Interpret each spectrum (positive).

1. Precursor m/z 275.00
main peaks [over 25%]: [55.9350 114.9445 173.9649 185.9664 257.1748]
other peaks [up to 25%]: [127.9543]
Reads as inorganic or metal-containing ion. This scan alone may not settle the call. (p = 0.78). RT = 2.3 min

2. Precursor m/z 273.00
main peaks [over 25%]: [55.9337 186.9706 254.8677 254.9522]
Reads as inorganic or metal-containing ion. This scan alone may not settle the call. (p = 0.78). RT = 2.3 min

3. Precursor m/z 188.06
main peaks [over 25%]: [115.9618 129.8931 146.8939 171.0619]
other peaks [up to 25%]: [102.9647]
Reads as inorganic or metal-containing ion. This scan alone may not settle the call. (p = 0.78). RT = 2.3 min

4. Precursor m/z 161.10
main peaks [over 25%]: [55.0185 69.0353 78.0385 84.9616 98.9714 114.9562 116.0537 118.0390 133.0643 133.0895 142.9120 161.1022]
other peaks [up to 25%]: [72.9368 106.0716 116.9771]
Reads as inorganic or metal-containing ion. This scan alone may not settle the call. (p = 0.78). RT = 2.4 min

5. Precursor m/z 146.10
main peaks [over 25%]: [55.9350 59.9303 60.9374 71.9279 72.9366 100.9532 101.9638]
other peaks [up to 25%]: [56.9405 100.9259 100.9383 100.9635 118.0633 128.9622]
Reads as inorganic or metal-containing ion. (p = 0.80). RT = 2.4 min

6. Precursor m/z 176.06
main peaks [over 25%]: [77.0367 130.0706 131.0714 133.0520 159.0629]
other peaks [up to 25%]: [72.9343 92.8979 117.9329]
Reads as inorganic or metal-containing ion. This scan alone may not settle the call. (p = 0.78). RT = 2.3 min

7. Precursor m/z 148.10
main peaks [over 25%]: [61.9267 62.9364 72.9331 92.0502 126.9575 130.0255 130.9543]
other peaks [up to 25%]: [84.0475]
Reads as inorganic or metal-containing ion. This scan alone may not settle the call. (p = 0.78). RT = 2.3 min

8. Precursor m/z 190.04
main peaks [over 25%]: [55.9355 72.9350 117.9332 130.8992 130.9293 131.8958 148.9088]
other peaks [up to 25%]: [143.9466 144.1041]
Reads as inorganic or metal-containing ion. This scan alone may not settle the call. (p = 0.78). RT = 2.3 min

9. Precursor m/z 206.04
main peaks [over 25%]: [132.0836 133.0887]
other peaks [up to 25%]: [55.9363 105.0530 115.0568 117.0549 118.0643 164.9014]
Reads as inorganic or metal-containing ion. This scan alone may not settle the call. (p = 0.78). RT = 2.3 min

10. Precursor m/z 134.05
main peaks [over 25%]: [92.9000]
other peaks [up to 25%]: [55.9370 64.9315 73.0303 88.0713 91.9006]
Reads as inorganic or metal-containing ion. This scan alone may not settle the call. (p = 0.78). RT = 2.3 min

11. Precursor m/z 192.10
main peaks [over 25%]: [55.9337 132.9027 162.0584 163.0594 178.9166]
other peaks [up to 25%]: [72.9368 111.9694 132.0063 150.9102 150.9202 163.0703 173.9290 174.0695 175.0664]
Reads as inorganic or metal-containing ion. This scan alone may not settle the call. (p = 0.78). RT = 2.3 min

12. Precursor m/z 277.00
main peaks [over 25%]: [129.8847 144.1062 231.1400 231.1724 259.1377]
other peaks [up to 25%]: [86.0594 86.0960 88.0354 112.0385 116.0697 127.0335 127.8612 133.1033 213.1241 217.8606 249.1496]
Reads as inorganic or metal-containing ion. This scan alone may not settle the call. (p = 0.78). RT = 2.4 min

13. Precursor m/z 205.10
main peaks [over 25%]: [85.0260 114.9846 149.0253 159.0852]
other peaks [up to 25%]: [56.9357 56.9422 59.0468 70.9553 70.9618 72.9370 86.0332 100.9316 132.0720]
Reads as inorganic or metal-containing ion. This scan alone may not settle the call. (p = 0.78). RT = 2.4 min

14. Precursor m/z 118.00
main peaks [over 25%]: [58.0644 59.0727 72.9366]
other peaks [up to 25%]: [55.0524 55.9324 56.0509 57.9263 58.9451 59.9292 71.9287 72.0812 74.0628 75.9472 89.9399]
Reads as inorganic or metal-containing ion. (p = 0.80). RT = 2.4 min

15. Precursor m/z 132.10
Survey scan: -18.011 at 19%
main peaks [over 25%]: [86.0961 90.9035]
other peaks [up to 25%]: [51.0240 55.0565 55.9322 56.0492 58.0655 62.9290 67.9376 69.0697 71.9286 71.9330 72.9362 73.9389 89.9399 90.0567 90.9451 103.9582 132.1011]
Fragments with one fitting formula: 86.0961 C5H12N+. Commonly read as 86.0961 (leucine or isoleucine immonium), though other structures fit. RT = 2.4 min

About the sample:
Sample origin: Mus musculus
Mass spectrometer: ABI Sciex 5600 TripleTOF
Study design: Mouse serum tryptophan metabolites were measured to test whether their levels depend on AHR and CYP1A1 expression. Serum from wild type, Ahr heterozygous and Ahr knockout mice on chow was compared, and wild type mice with or without PCB126 exposure were also compared.
Sample metadata: material: serum; treatment: none (chow diet); genotype: Ahr heterozygous (Ahr+/-); chromatography: Reversed phase; ACQUITY UPLC BEH C18 (100 x 2.1mm,1.7um)
Project: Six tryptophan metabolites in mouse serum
